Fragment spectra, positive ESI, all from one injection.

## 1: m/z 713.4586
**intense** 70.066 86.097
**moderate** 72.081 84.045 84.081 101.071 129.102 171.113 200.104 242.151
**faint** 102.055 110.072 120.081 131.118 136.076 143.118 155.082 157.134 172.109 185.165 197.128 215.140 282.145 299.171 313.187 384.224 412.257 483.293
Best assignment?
Tentative composition C33H61N8O9+. Estimated probability 0.53. RT 3.3 min.
Fragment ions: 483.293 C22H39N6O6+ | 282.145 C13H20N3O4+ | 242.151 C11H20N3O3+ | 215.140 C10H19N2O3+ | 200.104 C8H14N3O3+ | 197.128 C10H17N2O2+ | 185.165 C10H21N2O+ | 172.109 C7H14N3O2+ | 171.113 C8H15N2O2+ | 157.134 C8H17N2O+ | 155.082 C7H11N2O2+ | 143.118 C7H15N2O+ | 136.076 C8H10NO+ | 131.118 C6H15N2O+ | 120.081 C8H10N+ | 110.072 C5H8N3+ | 102.055 C4H8NO2+ | 101.071 C4H9N2O+ | 86.097 C5H12N+ | 84.081 C5H10N+ | 84.045 C4H6NO+ | 72.081 C4H10N+ | 70.066 C4H8N+

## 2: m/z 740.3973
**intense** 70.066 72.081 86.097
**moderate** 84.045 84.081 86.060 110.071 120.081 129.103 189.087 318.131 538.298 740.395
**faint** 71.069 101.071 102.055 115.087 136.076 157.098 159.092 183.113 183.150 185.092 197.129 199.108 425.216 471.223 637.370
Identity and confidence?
Tentative composition C35H55N7NaO9+. Another ion of the same compound would help confirm this. Estimated probability 0.66. RT 3.3 min.
Fragment ions: 740.395 C35H55N7NaO9+ precursor | 199.108 C9H15N2O3+ | 189.087 C7H13N2O4+ | 185.092 C8H13N2O3+ | 183.150 C10H19N2O+ | 159.092 C10H11N2+ | 157.098 C7H13N2O2+ | 136.076 C8H10NO+ | 120.081 C8H10N+ | 110.071 C5H8N3+ | 102.055 C4H8NO2+ | 101.071 C4H9N2O+ | 86.097 C5H12N+ | 86.060 C4H8NO+ | 84.081 C5H10N+ | 84.045 C4H6NO+ | 72.081 C4H10N+ | 70.066 C4H8N+

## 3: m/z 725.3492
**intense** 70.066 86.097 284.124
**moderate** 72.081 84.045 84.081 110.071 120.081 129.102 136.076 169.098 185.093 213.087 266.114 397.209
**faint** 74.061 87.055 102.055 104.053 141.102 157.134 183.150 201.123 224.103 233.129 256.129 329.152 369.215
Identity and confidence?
Ion C36H49N6O10+, likely [M+H]+ of C36H48N6O10; structure open. Estimated probability 0.89. RT 3.4 min.
Possible structures for C36H48N6O10 [M+H]+ (probability): CCC(C)C(NC(=O)C(C)NC(=O)C1CCCN1C(=O)C(N)CC(=O)O)C(=O)NC(Cc1ccc(O)cc1)C(=O)NC(Cc1ccccc1)C(=O)O (in silico): 13% | not listed: 87%
Fragment ions: 397.209 C18H29N4O6+ | 284.124 C12H18N3O5+ | 266.114 C12H16N3O4+ | 213.087 C9H13N2O4+ | 201.123 C9H17N2O3+ | 185.093 C8H13N2O3+ | 183.150 C10H19N2O+ | 169.098 C8H13N2O2+ | 141.102 C7H13N2O+ | 136.076 C8H10NO+ | 120.081 C8H10N+ | 110.071 C5H8N3+ | 102.055 C4H8NO2+ | 86.097 C5H12N+ | 84.081 C5H10N+ | 84.045 C4H6NO+ | 74.061 C3H8NO+ | 72.081 C4H10N+ | 70.066 C4H8N+

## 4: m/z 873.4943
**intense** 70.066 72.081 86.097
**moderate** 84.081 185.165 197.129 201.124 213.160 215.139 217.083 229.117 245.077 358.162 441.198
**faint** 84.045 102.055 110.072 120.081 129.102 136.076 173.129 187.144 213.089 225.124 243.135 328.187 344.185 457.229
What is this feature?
Tentative composition C39H69N8O14+. Estimated probability 0.62. RT 3.4 min.
Fragment ions: 344.185 C20H26NO4+ | 328.187 C15H26N3O5+ | 245.077 C9H13N2O6+ | 229.117 C8H15N5O3+• | 225.124 C11H17N2O3+ | 215.139 C10H19N2O3+ | 213.160 C11H21N2O2+ | 213.089 C10H9N6+ | 201.124 C9H17N2O3+ | 197.129 C10H17N2O2+ | 187.144 C9H19N2O2+ | 185.165 C10H21N2O+ | 173.129 C8H17N2O2+ | 136.076 C8H10NO+ | 120.081 C8H10N+ | 110.072 C5H8N3+ | 102.055 C4H8NO2+ | 86.097 C5H12N+ | 84.081 C5H10N+ | 84.045 C4H6NO+ | 72.081 C4H10N+ | 70.066 C4H8N+

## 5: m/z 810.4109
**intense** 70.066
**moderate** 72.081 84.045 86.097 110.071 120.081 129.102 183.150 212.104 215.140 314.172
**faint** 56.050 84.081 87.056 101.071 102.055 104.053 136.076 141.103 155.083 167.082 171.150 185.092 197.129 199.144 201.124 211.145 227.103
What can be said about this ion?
Ion C37H57N9NaO10+, likely [M+Na]+ of C37H57N9O10; structure open. Another ion of the same compound would help confirm this. Estimated probability 0.70. RT 3.3 min.
Fragment ions: 215.140 C10H19N2O3+ | 212.104 C9H14N3O3+ | 197.129 C10H17N2O2+ | 183.150 C10H19N2O+ | 171.150 C9H19N2O+ | 167.082 C8H11N2O2+ | 120.081 C8H10N+ | 110.071 C5H8N3+ | 101.071 C4H9N2O+ | 86.097 C5H12N+ | 84.081 C5H10N+ | 84.045 C4H6NO+ | 72.081 C4H10N+ | 70.066 C4H8N+

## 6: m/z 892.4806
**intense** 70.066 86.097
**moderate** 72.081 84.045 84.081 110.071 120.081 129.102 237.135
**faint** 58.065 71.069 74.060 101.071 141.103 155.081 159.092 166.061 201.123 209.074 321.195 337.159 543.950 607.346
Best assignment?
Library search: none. No formula scored well. Small ions: 159.092 C10H11N2+, 141.103 C7H13N2O+, 120.081 C8H10N+, 110.071 C5H8N3+, 101.071 C4H9N2O+, 86.097 C5H12N+, 84.081 C5H10N+, 84.045 C4H6NO+, 72.081 C4H10N+, 70.066 C4H8N+. RT 3.3 min.

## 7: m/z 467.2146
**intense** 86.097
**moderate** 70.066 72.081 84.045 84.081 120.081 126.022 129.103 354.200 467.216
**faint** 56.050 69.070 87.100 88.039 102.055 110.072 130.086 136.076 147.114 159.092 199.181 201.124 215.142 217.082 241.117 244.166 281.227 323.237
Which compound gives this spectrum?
Tentatively JBIR-94, COc1cc(CCC(=O)NCCCCNC(=O)CCc2ccc(O)c(OC)c2)ccc1O (C24H32N2O6, [M+Na]+). Another ion of the same compound would help confirm this. Estimated probability 0.52. RT 3.3 min.
Fragment ions: 467.216 C24H32N2NaO6+ precursor | 323.237 C23H31O+ | 281.227 C21H29+ | 241.117 C9H18N2NaO4+ | 217.082 C8H13N2O5+ | 199.181 C11H23N2O+ | 159.092 C10H11N2+ | 136.076 C8H10NO+ | 130.086 C6H12NO2+ | 120.081 C8H10N+ | 102.055 C4H8NO2+ | 88.039 C3H6NO2+ | 86.097 C5H12N+ | 84.081 C5H10N+ | 84.045 C4H6NO+ | 72.081 C4H10N+ | 70.066 C4H8N+

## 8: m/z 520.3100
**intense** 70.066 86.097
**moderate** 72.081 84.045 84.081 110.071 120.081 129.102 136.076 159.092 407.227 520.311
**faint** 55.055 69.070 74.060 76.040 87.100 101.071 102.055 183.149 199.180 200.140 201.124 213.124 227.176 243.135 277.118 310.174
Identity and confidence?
Ion C24H43N5NaO6+, likely [M+Na]+ of C24H43N5O6; structure open. Another ion of the same compound would help confirm this. Estimated probability 0.73. RT 3.3 min.
Fragment ions: 520.311 C24H43N5NaO6+ precursor | 407.227 C18H32N4NaO5+ | 310.174 C13H25N3NaO4+ | 277.118 C14H17N2O4+ | 227.176 C12H23N2O2+ | 201.124 C9H17N2O3+ | 200.140 C9H18N3O2+ | 199.180 C11H23N2O+ | 159.092 C10H11N2+ | 136.076 C8H10NO+ | 120.081 C8H10N+ | 110.071 C5H8N3+ | 102.055 C4H8NO2+ | 101.071 C4H9N2O+ | 86.097 C5H12N+ | 84.081 C5H10N+ | 84.045 C4H6NO+ | 76.040 C2H6NO2+ | 74.060 C3H8NO+ | 72.081 C4H10N+ | 70.066 C4H8N+ | 69.070 C5H9+

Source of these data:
Species: Mus musculus
MS platform: Q Exactive
Method: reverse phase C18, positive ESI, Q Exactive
Extract: methanol-water (1:1)
Material: duodenum
Project: ABX 3D Mouse Plates 1-16
Repository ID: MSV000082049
